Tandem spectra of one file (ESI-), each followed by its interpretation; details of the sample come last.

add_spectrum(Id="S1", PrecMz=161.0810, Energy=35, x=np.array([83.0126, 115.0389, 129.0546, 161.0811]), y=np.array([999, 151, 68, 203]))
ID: Ion formula probably C7H13O4-. This ion alone may not settle the call. (p = 0.53). Eluted at 130 s.
Peak formulas, by exact mass: 161.0811 precursor | 129.0546 C6H9O3- (loss of CH4O) | 115.0389 C5H7O3- (loss of C2H6O) | 83.0126 C4H3O2- (loss of C3H10O2)

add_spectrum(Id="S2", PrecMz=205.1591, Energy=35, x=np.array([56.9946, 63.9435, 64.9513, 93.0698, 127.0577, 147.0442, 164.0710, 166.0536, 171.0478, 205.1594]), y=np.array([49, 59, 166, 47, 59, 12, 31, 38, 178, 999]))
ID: Ion formula probably C14H21O-. May be an in-source fragment. The spectrum may be mixed. Eluted at 131 s.

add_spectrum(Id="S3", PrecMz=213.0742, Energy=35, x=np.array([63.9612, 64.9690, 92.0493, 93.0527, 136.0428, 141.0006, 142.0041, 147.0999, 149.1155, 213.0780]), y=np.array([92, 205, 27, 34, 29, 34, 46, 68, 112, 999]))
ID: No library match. No confident formula. The spectrum may be mixed. Eluted at 131 s.

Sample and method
Acquired on: Q Exactive
Method: HILIC negative mode DDA
Material: standard mix of compounds in water
Run type: standard
This injection: chromatography: HILIC; SeQuant ZIC- pHILIC (150 x 2.1mm,5um); sample source: Standards
Data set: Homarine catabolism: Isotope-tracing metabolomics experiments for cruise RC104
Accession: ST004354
